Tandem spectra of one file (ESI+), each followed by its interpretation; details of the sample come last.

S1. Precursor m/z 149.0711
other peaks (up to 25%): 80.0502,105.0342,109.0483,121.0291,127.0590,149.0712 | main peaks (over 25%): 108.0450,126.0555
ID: Tentative composition C8H9N2O+. Much of the strong signal is not assigned to this ion. Retention 19.6 min.

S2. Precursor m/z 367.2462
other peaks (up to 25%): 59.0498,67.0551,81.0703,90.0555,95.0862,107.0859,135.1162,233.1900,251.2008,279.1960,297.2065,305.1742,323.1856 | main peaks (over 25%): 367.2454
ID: By mass alone: 95.0862 C7H11+, 90.0555 C3H8NO2+, 59.0498 C3H7O+. Formula: undetermined. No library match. Retention 19.6 min.

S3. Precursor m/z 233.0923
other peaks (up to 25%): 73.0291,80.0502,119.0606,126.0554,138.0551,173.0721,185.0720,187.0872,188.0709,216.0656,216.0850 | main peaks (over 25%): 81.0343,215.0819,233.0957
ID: Losses from the precursor: H2O to 215.0819, CH3NO to 188.0709, CH2O2 to 187.0872, C2H4O2 to 173.0721. By mass alone: 126.0554 C6H8NO2+, 81.0343 C5H5O+, 73.0291 C3H5O2+. Formula: undetermined. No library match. Retention 19.6 min.

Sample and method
Sample origin: Cyrtopodium glutiniferum
Instrument: Q Exactive Plus
Preparation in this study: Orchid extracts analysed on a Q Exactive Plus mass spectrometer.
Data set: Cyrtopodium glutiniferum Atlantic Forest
